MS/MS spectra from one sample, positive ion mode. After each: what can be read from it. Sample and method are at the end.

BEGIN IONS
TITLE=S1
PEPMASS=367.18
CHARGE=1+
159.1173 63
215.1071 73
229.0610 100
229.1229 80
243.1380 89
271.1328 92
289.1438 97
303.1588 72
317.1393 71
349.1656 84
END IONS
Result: Probably not a sample metabolite as such: calcium adduct ion, CaC18H31O5+. Elutes at 421 s.

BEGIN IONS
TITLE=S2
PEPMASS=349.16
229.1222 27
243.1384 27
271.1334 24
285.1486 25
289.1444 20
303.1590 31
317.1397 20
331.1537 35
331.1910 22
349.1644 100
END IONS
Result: Probably not a sample metabolite as such: calcium adduct ion, CaC14H31NO4S+. Elutes at 423 s.

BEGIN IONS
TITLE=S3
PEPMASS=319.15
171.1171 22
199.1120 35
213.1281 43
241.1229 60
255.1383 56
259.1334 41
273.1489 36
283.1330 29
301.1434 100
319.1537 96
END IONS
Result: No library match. Formula: undetermined. Elutes at 417 s.

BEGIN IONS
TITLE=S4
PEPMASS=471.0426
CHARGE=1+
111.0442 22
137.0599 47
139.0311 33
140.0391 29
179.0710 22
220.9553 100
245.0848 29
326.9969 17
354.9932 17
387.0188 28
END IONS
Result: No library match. Formula: undetermined. By mass alone: 111.0442 C6H7O2+. Elutes at 420 s.

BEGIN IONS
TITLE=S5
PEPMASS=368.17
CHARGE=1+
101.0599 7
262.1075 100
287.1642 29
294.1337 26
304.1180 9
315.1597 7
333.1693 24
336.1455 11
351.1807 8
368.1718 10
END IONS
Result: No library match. Formula: undetermined. By mass alone: 101.0599 C5H9O2+. Elutes at 420 s.

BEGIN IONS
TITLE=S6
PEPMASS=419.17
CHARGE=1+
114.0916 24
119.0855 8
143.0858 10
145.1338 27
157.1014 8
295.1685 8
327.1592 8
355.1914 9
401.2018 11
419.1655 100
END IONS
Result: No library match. Formula: undetermined. By mass alone: 145.1338 C7H17N2O+, 143.0858 C11H11+, 119.0855 C9H11+, 114.0916 C6H12NO+. Elutes at 420 s.

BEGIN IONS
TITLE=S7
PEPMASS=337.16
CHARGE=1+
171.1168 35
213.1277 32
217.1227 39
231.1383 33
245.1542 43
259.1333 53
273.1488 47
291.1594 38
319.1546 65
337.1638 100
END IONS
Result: Probably not a sample metabolite as such: calcium adduct ion, CaC13H31NO4S+. Elutes at 425 s.

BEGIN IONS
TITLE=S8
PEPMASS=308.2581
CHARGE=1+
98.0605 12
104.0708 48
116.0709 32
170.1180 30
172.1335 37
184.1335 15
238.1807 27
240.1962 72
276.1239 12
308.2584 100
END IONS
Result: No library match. Formula: undetermined. By mass alone: 172.1335 C9H18NO2+, 170.1180 C9H16NO2+, 116.0709 C5H10NO2+, 104.0708 C4H10NO2+, 98.0605 C5H8NO+. Elutes at 419 s.

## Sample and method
Source given for the study: environmental samples
Instrument: Q Exactive
Latitude and longitude as deposited: 34.85 N, 121.49 W
Material: seawater dissolved organic matter
Method: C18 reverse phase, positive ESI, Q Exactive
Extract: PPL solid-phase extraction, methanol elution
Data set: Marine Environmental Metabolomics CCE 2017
